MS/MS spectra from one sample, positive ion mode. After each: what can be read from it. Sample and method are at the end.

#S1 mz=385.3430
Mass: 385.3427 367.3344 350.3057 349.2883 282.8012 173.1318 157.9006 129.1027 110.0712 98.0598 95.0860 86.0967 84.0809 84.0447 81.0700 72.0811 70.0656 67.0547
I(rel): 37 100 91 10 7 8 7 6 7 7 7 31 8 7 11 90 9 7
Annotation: Likely formula C22H44N2O3 ([M+H]+, ion C22H45N2O3+). Likely class: Fatty Acyls. tR 4.9 min.
Fragment ions: m/z 67.0547 C5H7+ | m/z 70.0656 C4H8N+ | m/z 72.0811 C4H10N+ | m/z 81.0700 C6H9+ | m/z 84.0447 C4H6NO+ | m/z 84.0809 C5H10N+ | m/z 86.0967 C5H12N+ | m/z 95.0860 C7H11+ | m/z 98.0598 C5H8NO+ | m/z 173.1318 C13H17+ | m/z 350.3057 C22H40NO2+ (loss of H2O + NH3) | m/z 385.3427 C22H45N2O3+ (precursor)

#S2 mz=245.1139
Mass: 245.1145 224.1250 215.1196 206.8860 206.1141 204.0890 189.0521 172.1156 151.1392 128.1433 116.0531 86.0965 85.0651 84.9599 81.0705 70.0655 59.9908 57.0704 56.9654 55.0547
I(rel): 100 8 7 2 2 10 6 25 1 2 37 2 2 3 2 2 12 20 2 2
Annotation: Best ion formula, uncertain: C11H21N2S2+. tR 4.8 min.
Ranked candidates for C11H20N2S2 [M+H]+: CCCCN(CCCC)C(=S)SCC#N (in silico): 0.20 | something else: 0.80
Fragment ions: m/z 55.0547 C4H7+ | m/z 57.0704 C4H9+ | m/z 59.9908 CH2NS+ | m/z 70.0655 C4H8N+ | m/z 81.0705 C6H9+ | m/z 86.0965 C5H12N+ | m/z 116.0531 C5H10NS+ | m/z 128.1433 C8H18N+ | m/z 172.1156 C9H18NS+ (loss of C2H3NS) | m/z 189.0521 C7H13N2S2+ (loss of C4H8) | m/z 245.1145 C11H21N2S2+ (precursor)

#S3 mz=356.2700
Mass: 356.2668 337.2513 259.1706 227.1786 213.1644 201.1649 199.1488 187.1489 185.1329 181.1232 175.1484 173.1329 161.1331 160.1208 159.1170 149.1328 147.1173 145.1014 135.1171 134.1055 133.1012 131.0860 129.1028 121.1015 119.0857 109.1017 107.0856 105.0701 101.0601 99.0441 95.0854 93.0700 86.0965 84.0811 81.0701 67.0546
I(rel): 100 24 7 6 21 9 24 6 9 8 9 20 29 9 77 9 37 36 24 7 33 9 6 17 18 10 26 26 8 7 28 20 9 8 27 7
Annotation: By mass alone: 173.1329 C13H17+, 161.1331 C12H17+, 159.1170 C12H15+, 149.1328 C11H17+, 147.1173 C11H15+, 145.1014 C11H13+, 135.1171 C10H15+, 133.1012 C10H13+, 131.0860 C10H11+, 121.1015 C9H13+, 119.0857 C9H11+, 109.1017 C8H13+, 107.0856 C8H11+, 105.0701 C8H9+, 101.0601 C5H9O2+, 99.0441 C5H7O2+, 95.0854 C7H11+, 93.0700 C7H9+, 86.0965 C5H12N+, 84.0811 C5H10N+, 81.0701 C6H9+, 67.0546 C5H7+. Candidate ion formulas, none certain: C22H34N3O+ (100% of fragment height). tR 4.8 min.

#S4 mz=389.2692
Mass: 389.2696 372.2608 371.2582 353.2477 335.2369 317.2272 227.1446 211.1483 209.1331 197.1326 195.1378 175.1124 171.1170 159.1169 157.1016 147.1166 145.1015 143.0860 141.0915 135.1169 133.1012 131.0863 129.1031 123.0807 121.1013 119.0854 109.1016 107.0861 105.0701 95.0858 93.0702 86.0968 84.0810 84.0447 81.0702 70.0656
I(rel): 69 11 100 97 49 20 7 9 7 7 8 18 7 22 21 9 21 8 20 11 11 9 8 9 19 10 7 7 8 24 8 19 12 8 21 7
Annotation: Neutral losses: H2O to 371.2582, 2 H2O to 353.2477, 3 H2O to 335.2369. By mass alone: 171.1170 C13H15+, 159.1169 C12H15+, 157.1016 C12H13+, 147.1166 C11H15+, 145.1015 C11H13+, 143.0860 C11H11+, 141.0915 C8H13O2+, 135.1169 C10H15+, 133.1012 C10H13+, 123.0807 C8H11O+, 121.1013 C9H13+, 119.0854 C9H11+, 109.1016 C8H13+, 107.0861 C8H11+, 105.0701 C8H9+, 95.0858 C7H11+, 93.0702 C7H9+, 86.0968 C5H12N+, 84.0810 C5H10N+, 84.0447 C4H6NO+, 81.0702 C6H9+, 70.0656 C4H8N+. Possible markers: 86.0968 (leucine or isoleucine immonium). tR 4.9 min.

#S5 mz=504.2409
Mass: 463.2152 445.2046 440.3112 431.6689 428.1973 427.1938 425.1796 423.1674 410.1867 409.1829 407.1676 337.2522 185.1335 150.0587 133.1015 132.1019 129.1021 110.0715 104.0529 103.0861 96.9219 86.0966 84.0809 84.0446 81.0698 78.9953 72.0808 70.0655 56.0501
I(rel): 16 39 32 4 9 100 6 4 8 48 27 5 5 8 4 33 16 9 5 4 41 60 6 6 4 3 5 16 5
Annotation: By mass alone: 132.1019 C6H14NO2+, 110.0715 C5H8N3+, 86.0966 C5H12N+, 84.0809 C5H10N+, 84.0446 C4H6NO+, 70.0655 C4H8N+. Possible markers: 86.0966 (leucine or isoleucine immonium), 70.0655 (proline immonium). tR 4.9 min.

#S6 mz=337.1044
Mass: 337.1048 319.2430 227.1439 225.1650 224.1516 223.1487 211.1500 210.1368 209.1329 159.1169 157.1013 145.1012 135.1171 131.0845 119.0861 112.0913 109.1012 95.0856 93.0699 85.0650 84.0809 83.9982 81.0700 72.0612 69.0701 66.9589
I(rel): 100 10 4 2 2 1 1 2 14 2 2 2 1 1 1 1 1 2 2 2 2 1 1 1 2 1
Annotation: By mass alone: 159.1169 C12H15+, 157.1013 C12H13+, 145.1012 C11H13+, 135.1171 C10H15+, 119.0861 C9H11+, 109.1012 C8H13+, 95.0856 C7H11+, 93.0699 C7H9+, 85.0650 C5H9O+, 84.0809 C5H10N+, 81.0700 C6H9+, 69.0701 C5H9+. Possible markers: 84.0809 (lysine or pipecolate immonium). tR 4.9 min.

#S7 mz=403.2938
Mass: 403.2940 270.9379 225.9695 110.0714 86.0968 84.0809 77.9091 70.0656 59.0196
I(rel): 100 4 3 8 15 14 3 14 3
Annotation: Best ion formula, uncertain: C22H40N2NaO3+. Another ion of the same compound would help confirm this. tR 4.8 min.
Fragment ions: m/z 70.0656 C4H8N+ | m/z 84.0809 C5H10N+ | m/z 86.0968 C5H12N+ | m/z 403.2940 C22H40N2NaO3+ (precursor)

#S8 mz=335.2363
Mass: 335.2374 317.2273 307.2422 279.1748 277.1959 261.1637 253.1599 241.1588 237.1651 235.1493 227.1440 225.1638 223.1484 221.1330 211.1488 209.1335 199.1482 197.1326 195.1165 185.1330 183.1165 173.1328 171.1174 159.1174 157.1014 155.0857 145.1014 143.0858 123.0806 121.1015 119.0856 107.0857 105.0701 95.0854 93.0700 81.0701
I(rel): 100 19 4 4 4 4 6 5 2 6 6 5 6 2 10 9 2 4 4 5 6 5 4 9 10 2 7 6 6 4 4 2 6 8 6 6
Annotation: Likely calcium adduct ion: CaC18H35N2O+. tR 4.9 min.

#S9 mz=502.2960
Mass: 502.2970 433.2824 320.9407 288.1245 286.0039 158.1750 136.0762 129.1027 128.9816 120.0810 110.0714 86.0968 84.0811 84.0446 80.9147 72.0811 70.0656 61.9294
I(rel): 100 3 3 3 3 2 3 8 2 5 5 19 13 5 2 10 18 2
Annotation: Likely formula C27H45NO4S ([M+Na]+, ion C27H45NNaO4S+). Another ion of the same compound would help confirm this. tR 4.8 min.
Fragment ions: m/z 70.0656 C4H8N+ | m/z 72.0811 C4H10N+ | m/z 84.0446 C4H6NO+ | m/z 84.0811 C5H10N+ | m/z 86.0968 C5H12N+ | m/z 120.0810 C8H10N+ | m/z 136.0762 C8H10NO+ | m/z 288.1245 C11H23NNaO4S+ | m/z 502.2970 C27H45NNaO4S+ (precursor)

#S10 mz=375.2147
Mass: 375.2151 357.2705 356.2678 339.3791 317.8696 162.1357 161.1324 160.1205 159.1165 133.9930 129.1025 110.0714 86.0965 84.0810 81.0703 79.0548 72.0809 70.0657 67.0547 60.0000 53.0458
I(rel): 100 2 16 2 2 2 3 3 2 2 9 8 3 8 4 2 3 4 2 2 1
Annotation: By mass alone: 161.1324 C12H17+, 159.1165 C12H15+, 110.0714 C5H8N3+, 86.0965 C5H12N+, 84.0810 C5H10N+, 81.0703 C6H9+, 79.0548 C6H7+, 72.0809 C4H10N+, 70.0657 C4H8N+, 67.0547 C5H7+. Possible markers: 110.0714 (histidine immonium), 86.0965 (leucine or isoleucine immonium), 84.0810 (lysine or pipecolate immonium). tR 4.8 min.

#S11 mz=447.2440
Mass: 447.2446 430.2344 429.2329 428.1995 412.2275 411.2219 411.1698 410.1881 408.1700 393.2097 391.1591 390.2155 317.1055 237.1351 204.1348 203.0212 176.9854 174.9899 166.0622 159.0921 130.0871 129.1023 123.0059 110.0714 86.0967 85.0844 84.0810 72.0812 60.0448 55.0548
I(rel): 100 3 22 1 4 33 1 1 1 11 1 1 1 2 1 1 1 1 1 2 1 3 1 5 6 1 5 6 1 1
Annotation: Best ion formula, uncertain: C28H32FN2O2+. A better scan would help confirm this. tR 4.9 min.
Fragment ions: m/z 72.0812 C4H10N+ | m/z 84.0810 C5H10N+ | m/z 86.0967 C5H12N+ | m/z 429.2329 C28H30FN2O+ (loss of H2O) | m/z 447.2446 C28H32FN2O2+ (precursor)

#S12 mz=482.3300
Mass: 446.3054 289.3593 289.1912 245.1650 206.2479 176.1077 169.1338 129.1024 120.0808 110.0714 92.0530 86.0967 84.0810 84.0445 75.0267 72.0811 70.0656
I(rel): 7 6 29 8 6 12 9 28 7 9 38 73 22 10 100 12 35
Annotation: Tentatively CSCCNC(=O)CCC(C)C1CCC2C3C(O)C(O)C4CC(O)CCC4(C)C3CCC12C or a related isomer (C27H47NO4S, [M+H]+). Likely class: Steroids and steroid derivatives. A better scan would help confirm this. tR 4.8 min.
Ranked candidates for C27H47NO4S [M+H]+: CSCCNC(=O)CCC(C)C1CCC2C3C(O)C(O)C4CC(O)CCC4(C)C3CCC12C: 0.37 | CSCCNC(=O)CCC(C)C1CCC2C3C(O)CC4CC(O)CCC4(C)C3CC(O)C12C: 0.21 | something else: 0.42
Fragment ions: m/z 70.0656 C4H8N+ | m/z 72.0811 C4H10N+ | m/z 75.0267 C3H7S+ | m/z 84.0445 C4H6NO+ | m/z 84.0810 C5H10N+ | m/z 86.0967 C5H12N+ | m/z 92.0530 C3H10NS+ | m/z 120.0808 C8H10N+ | m/z 176.1077 C11H14NO+

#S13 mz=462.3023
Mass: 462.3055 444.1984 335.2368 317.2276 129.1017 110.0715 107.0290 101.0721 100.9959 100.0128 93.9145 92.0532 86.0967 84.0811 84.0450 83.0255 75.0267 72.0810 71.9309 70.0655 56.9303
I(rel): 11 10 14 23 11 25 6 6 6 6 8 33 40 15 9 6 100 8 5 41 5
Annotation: Best ion formula, uncertain: C27H44NO3S+. Another ion of the same compound would help confirm this. tR 4.8 min.
Fragment ions: m/z 70.0655 C4H8N+ | m/z 72.0810 C4H10N+ | m/z 75.0267 C3H7S+ | m/z 84.0450 C4H6NO+ | m/z 84.0811 C5H10N+ | m/z 86.0967 C5H12N+ | m/z 92.0532 C3H10NS+ | m/z 317.2276 C24H29+ | m/z 335.2368 C24H31O+ | m/z 462.3055 C27H44NO3S+ (precursor)

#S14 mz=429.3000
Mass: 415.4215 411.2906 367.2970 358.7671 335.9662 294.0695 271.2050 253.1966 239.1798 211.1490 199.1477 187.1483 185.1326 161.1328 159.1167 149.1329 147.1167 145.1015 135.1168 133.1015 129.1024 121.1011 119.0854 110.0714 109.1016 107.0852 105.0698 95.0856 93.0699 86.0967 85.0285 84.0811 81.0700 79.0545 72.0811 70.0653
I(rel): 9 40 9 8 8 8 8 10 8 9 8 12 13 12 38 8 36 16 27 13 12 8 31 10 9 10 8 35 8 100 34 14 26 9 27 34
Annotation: Neutral losses: H2O to 411.2906. Candidate ion formulas, none certain: C20H41N6O2S+ (97% of fragment height). The first would be C20H40N6O2S as [M+H]+. Under C20H41N6O2S+: fragment formulas: 411.2906 C20H39N6OS+, 211.1490 C16H19+, 199.1477 C15H19+, 187.1483 C14H19+, 185.1326 C14H17+, 161.1328 C12H17+, 159.1167 C12H15+, 149.1329 C11H17+, 147.1167 C11H15+, 145.1015 C11H13+, 135.1168 C10H15+, 133.1015 C10H13+, 121.1011 C9H13+, 119.0854 C9H11+, 110.0714 C5H8N3+, 109.1016 C8H13+, 107.0852 C8H11+, 105.0698 C8H9+, 95.0856 C7H11+, 93.0699 C7H9+, 86.0967 C5H12N+, 85.0285 C4H5O2+, 84.0811 C5H10N+, 81.0700 C6H9+, 79.0545 C6H7+, 72.0811 C4H10N+, 70.0653 C4H8N+. tR 4.9 min.

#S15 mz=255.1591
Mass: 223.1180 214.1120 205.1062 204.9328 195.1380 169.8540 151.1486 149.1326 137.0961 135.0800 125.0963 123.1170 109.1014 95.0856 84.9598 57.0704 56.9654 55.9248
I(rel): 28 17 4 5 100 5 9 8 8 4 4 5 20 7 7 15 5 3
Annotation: Likely formula C14H22O4 ([M+H]+, ion C14H23O4+). tR 4.8 min.
Fragment ions: m/z 57.0704 C4H9+ | m/z 95.0856 C7H11+ | m/z 109.1014 C8H13+ | m/z 123.1170 C9H15+ | m/z 125.0963 C8H13O+ | m/z 135.0800 C9H11O+ | m/z 137.0961 C9H13O+ | m/z 149.1326 C11H17+ | m/z 151.1486 C11H19+ | m/z 195.1380 C12H19O2+ (loss of C2H4O2)

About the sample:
Sample origin: Mus musculus
Acquired on: Q Exactive
Study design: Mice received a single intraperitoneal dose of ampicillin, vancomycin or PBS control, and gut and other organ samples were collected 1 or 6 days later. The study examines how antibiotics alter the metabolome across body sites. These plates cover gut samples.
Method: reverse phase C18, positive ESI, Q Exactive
Extract: methanol-water (1:1)
Title: ABX 3D Mouse Plates 1-16
Accession: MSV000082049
